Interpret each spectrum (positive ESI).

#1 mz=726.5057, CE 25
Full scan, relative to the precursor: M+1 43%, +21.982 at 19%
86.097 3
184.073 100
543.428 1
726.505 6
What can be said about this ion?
C40H73NO8P+; most likely C40H72NO8P as [M+H]+. No structure assigned. (p = 0.72). RT 7.2 min.
Assigned peaks: m/z 184.073 C5H15NO4P+; m/z 726.505 C40H73NO8P+ (precursor)

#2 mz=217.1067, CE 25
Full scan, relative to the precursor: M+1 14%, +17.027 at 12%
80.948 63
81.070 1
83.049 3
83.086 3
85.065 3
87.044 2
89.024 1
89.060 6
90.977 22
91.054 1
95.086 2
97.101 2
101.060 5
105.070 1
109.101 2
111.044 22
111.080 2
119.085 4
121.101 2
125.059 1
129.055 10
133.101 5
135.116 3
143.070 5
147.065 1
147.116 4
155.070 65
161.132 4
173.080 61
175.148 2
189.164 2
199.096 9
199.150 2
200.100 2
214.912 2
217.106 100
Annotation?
C10H17O5+; most likely C10H16O5 as [M+H]+. No structure assigned. (p = 0.79). RT 7.2 min.
Assigned peaks: m/z 83.049 C5H7O+; m/z 83.086 C6H11+; m/z 89.060 C4H9O2+; m/z 101.060 C5H9O2+; m/z 111.044 C6H7O2+; m/z 119.085 C9H11+ (loss of CH6O5); m/z 129.055 C6H9O3+ (loss of C4H8O2); m/z 143.070 C7H11O3+ (loss of C3H6O2); m/z 155.070 C8H11O3+ (loss of C2H6O2); m/z 173.080 C8H13O4+ (loss of C2H4O); m/z 199.096 C10H15O4+ (loss of H2O); m/z 217.106 C10H17O5+ (precursor)
Possible structures (probability): Lactone G (AA-DEG), O=C1CCCCC(=O)OCCOCCO1 as [M+H]+ (0.29); bis(2-hydroxyethyl) hexanedioate, O=C(CCCCC(=O)OCCO)OCCO as [M+H-H2O]+ (0.05); none of these (0.66)

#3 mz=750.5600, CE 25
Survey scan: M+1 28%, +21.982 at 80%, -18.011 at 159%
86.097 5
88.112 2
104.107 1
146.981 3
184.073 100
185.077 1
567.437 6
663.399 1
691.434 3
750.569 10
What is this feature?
C40H81NO9P+; most likely C40H80NO9P as [M+H]+. No structure assigned. Class: Glycerophospholipids. (p = 0.79). RT 7.2 min.
Assigned peaks: m/z 86.097 C5H12N+; m/z 184.073 C5H15NO4P+; m/z 567.437 C30H64O7P+; m/z 750.569 C40H81NO9P+ (precursor)

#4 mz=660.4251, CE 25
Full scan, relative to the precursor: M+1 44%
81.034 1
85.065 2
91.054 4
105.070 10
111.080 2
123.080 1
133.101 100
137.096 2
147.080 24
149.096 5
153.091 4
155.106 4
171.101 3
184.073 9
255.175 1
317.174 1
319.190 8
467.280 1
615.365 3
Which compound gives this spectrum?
Formula candidates: C41H58NO6+, score 0.56. Assuming C41H58NO6+: main product ions: 319.190 C19H27O4+, 153.091 C9H13O2+, 149.096 C10H13O+, 147.080 C10H11O+, 133.101 C10H13+, 105.070 C8H9+, 91.054 C7H7+. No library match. RT 7.2 min.

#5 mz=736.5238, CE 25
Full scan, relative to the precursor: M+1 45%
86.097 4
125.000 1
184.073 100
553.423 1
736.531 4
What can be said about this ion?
Tentatively the lipid PC O-34:6 (C42H74NO7P, [M+H]+). This ion alone may not settle the call. (p = 0.62). RT 7.2 min.
Assigned peaks: m/z 184.073 C5H15NO4P+; m/z 736.531 C42H75NO7P+ (precursor)

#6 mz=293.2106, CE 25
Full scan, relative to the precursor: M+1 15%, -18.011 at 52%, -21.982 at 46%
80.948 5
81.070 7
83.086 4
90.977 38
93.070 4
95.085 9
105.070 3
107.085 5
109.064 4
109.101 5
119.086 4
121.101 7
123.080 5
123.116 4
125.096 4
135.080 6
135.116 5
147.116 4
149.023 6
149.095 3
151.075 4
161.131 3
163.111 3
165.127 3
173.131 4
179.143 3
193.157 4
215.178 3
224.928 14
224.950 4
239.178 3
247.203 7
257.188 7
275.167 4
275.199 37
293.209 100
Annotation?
Low-mass fragments fit 147.116 C11H15+, 135.116 C10H15+, 121.101 C9H13+, 119.086 C9H11+, 109.101 C8H13+, 109.064 C7H9O+, 107.085 C8H11+, 105.070 C8H9+, 95.085 C7H11+, 93.070 C7H9+, 83.086 C6H11+, 81.070 C6H9+. No formula scored well. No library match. RT 7.2 min.

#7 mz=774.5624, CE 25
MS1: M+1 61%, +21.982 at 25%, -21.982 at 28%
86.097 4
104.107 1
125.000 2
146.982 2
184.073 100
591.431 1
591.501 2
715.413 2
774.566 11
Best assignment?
Probably PC 34:2;O, C42H80NO9P, as [M+H]+. (p = 0.85). RT 7.2 min.
Assigned peaks: m/z 184.073 C5H15NO4P+; m/z 774.566 C42H81NO9P+ (precursor)

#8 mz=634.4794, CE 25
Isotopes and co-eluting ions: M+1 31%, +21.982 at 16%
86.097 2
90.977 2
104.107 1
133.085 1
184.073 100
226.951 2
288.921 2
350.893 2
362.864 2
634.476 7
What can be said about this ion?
C34H69NO7P+; most likely C34H68NO7P as [M+H]+. No structure assigned. Class: Glycerophospholipids. (p = 0.93). RT 7.2 min.
Assigned peaks: m/z 184.073 C5H15NO4P+; m/z 634.476 C34H69NO7P+ (precursor)

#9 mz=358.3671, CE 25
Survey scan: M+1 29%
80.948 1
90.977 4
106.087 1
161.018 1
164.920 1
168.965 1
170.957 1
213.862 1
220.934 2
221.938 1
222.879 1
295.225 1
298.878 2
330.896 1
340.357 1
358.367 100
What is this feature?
Mass differences fit H2O to 340.357. Low-mass fragments fit 106.087 C4H12NO2+. No formula scored well. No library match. RT 7.2 min.

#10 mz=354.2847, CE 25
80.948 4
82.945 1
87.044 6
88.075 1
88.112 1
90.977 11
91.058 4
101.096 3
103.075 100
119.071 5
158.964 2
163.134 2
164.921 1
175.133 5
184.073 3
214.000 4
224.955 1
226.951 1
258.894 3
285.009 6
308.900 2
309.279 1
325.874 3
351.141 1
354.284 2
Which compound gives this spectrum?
Best ion formula, uncertain: C17H40NO6+. (p = 0.67). RT 7.2 min.
Assigned peaks: m/z 87.044 C4H7O2+; m/z 103.075 C5H11O2+; m/z 119.071 C5H11O3+; m/z 175.133 C9H19O3+; m/z 354.284 C17H40NO6+ (precursor)
Possible structures for C17H36O6 [M+NH4]+ (probability): CCCCOCCOCCOCOCCOCCOCCCC (0.34); none of these (0.66)

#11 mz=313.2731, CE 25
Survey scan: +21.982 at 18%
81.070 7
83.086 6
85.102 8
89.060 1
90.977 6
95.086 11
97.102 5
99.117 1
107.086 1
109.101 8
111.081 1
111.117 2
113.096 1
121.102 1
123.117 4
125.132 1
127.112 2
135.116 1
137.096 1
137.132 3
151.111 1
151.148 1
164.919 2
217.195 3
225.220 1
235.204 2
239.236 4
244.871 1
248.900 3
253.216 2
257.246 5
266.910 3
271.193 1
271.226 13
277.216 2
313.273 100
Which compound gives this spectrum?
Composition C19H37O3+; not identified further. (p = 1.00). RT 7.2 min.
Assigned peaks: m/z 81.070 C6H9+; m/z 83.086 C6H11+; m/z 85.102 C6H13+; m/z 95.086 C7H11+; m/z 97.102 C7H13+; m/z 99.117 C7H15+; m/z 107.086 C8H11+; m/z 109.101 C8H13+; m/z 111.081 C7H11O+; m/z 111.117 C8H15+; m/z 113.096 C7H13O+; m/z 121.102 C9H13+; m/z 123.117 C9H15+; m/z 125.132 C9H17+; m/z 127.112 C8H15O+; m/z 135.116 C10H15+; m/z 137.096 C9H13O+; m/z 137.132 C10H17+; m/z 151.148 C11H19+; m/z 217.195 C16H25+ (loss of C3H12O3); m/z 239.236 C16H31O+ (loss of C3H6O2); m/z 253.216 C16H29O2+ (loss of C3H8O); m/z 313.273 C19H37O3+ (precursor)

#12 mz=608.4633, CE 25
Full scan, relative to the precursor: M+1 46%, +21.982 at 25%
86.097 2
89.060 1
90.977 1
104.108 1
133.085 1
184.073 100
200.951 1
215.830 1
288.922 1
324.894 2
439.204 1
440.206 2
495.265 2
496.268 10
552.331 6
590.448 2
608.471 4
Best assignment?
Probably LPC 24:0, C32H66NO7P, as [M+H]+. A better scan would help confirm this. (p = 0.84). RT 7.2 min.
Assigned peaks: m/z 184.073 C5H15NO4P+; m/z 608.471 C32H67NO7P+ (precursor)

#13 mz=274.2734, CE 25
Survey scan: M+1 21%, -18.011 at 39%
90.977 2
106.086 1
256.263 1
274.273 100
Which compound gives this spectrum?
Composition C16H36NO2+; not identified further. (p = 0.99). RT 7.2 min.
Assigned peaks: m/z 106.086 C4H12NO2+; m/z 256.263 C16H34NO+ (loss of H2O); m/z 274.273 C16H36NO2+ (precursor)
Possible structures (probability): Palmitic acid, CCCCCCCCCCCCCCCC(=O)O as [M+NH4]+ (0.30); Lauryldiethanolamine, CCCCCCCCCCCCN(CCO)CCO as [M+H]+ (0.09); none of these (0.61)

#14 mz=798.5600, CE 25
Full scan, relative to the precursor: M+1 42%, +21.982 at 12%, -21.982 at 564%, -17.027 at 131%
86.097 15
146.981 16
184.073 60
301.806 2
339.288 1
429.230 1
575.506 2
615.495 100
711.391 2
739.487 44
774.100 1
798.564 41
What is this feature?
C42H82NNaO9P+; most likely C42H82NO9P as [M+Na]+. No structure assigned. (p = 0.72). RT 7.3 min.
Assigned peaks: m/z 86.097 C5H12N+; m/z 146.981 C2H5NaO4P+; m/z 615.495 C37H68NaO5+; m/z 739.487 C39H73NaO9P+ (loss of C3H9N); m/z 798.564 C42H82NNaO9P+ (precursor)

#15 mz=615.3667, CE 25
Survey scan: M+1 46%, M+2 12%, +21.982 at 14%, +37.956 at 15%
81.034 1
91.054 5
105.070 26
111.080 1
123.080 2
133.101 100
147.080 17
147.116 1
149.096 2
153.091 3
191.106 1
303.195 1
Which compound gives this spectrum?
Formula candidates: C39H51O6+, score 0.83. If right, neutral C39H50O6, [M+H]+. Assuming C39H51O6+: main product ions: 147.080 C10H11O+, 133.101 C10H13+, 105.070 C8H9+, 91.054 C7H7+. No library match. RT 7.3 min.

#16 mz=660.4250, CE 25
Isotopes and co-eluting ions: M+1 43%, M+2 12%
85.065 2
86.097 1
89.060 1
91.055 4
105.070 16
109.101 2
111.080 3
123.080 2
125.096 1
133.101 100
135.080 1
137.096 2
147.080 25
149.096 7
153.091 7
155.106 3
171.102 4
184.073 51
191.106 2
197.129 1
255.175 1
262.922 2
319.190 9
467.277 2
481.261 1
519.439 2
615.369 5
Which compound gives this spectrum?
Formula candidates: C41H58NO6+, score 0.59. Assuming C41H58NO6+: main product ions: 615.369 C39H51O6+, 319.190 C19H27O4+, 153.091 C9H13O2+, 149.096 C10H13O+, 147.080 C10H11O+, 133.101 C10H13+, 105.070 C8H9+, 91.055 C7H7+. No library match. RT 7.3 min.

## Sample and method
Species: Homo sapiens
Mass spectrometer: ABI Sciex 6600 TripleTOF
Study design: Untargeted metabolomics of wild-type and circLARP2-deficient (CRISPR knockout) PLC hepatocellular carcinoma cells. The study asks how loss of this circular RNA changes cellular metabolism and lipid content.
Run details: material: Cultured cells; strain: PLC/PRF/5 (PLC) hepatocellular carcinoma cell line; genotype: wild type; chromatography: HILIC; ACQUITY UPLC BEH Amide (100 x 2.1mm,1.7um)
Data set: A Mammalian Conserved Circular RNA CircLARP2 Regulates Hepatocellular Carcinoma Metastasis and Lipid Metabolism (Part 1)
